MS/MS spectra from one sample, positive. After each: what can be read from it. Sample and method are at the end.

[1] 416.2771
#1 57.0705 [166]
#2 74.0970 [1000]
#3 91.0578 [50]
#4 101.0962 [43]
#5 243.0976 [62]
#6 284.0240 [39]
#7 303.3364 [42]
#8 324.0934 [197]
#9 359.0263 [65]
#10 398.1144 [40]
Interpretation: Small ions: 74.0970 C4H12N+, 57.0705 C4H9+. Ranked ion formulas (unconfirmed): C18H43NO7P+ 0.40. Retention 445 s.

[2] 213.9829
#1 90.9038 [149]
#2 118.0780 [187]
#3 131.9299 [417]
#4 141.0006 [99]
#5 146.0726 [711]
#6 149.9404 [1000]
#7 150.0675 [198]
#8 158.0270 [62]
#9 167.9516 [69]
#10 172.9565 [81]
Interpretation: Probably not a sample metabolite as such: iron adduct ion, FeC6H9N3Cl+. (p = 0.60). Retention 445 s.

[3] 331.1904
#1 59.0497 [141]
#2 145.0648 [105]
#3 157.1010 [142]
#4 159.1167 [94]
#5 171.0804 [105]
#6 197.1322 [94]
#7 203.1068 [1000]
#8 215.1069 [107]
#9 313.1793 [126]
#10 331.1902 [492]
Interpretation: Likely 15-Hydroxy-7-oxodehydroabietic acid, CC(C)(O)c1ccc2c(c1)C(=O)CC1C(C)(C(=O)O)CCCC21C (C20H26O4, [M+H]+). (p = 0.75). Retention 445 s.
Candidates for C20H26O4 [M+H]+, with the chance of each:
  0.75 15-Hydroxy-7-oxodehydroabietic acid, CC(C)(O)c1ccc2c(c1)C(=O)CC1C(C)(C(=O)O)CCCC21C
  0.04 CC(C)c1cc2c(cc1O)C(=O)CC1C(C)(C(=O)O)CCCC21C
  0.21 other
Peak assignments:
  59.0497 C3H7O+
  145.0648 C10H9O+
  157.1010 C12H13+
  159.1167 C12H15+
  171.0804 C12H11O+
  197.1322 C15H17+
  203.1068 C13H15O2+
  215.1069 C14H15O2+
  331.1902 C20H27O4+ precursor

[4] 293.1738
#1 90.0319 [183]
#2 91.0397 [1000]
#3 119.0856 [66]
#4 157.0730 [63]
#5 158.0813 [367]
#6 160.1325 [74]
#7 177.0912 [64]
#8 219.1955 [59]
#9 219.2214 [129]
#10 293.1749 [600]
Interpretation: Small ions: 119.0856 C9H11+. Retention 448 s.

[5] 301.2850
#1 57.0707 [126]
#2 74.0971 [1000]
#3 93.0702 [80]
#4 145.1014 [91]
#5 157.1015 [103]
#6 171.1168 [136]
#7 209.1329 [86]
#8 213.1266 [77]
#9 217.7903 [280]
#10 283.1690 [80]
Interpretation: Tentative composition C17H37N2O2+. This scan alone may not settle the call. (p = 0.84). Retention 452 s.
Peak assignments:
  57.0707 C4H9+
  74.0971 C4H12N+
  93.0702 C7H9+
  145.1014 C11H13+

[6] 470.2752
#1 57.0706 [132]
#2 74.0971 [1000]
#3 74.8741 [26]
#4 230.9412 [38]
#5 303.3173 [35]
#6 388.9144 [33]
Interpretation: Small ions: 74.0971 C4H12N+. Ranked ion formulas (unconfirmed): C24H40NO8+ 0.34. Retention 444 s.

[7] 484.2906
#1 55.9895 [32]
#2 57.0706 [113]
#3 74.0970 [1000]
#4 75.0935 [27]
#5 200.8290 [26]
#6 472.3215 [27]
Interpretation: Small ions: 74.0970 C4H12N+. Ranked ion formulas (unconfirmed): C25H42NO8+ 0.35. Retention 447 s.

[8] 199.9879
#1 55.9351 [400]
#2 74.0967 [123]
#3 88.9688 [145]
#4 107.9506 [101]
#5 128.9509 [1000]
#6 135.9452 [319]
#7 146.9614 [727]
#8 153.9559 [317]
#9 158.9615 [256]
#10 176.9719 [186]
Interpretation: Reads as inorganic or metal-containing ion. (p = 0.80). Retention 450 s.

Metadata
Source given for the study: environmental samples
Instrument: Q Exactive
Preparation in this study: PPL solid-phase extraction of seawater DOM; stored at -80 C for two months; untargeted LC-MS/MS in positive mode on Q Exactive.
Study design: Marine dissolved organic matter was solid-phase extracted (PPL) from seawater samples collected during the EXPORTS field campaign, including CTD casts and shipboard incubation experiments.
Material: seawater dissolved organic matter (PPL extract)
Method: LC-MS/MS positive mode, Q Exactive
Setting: shipboard incubation experiment
Data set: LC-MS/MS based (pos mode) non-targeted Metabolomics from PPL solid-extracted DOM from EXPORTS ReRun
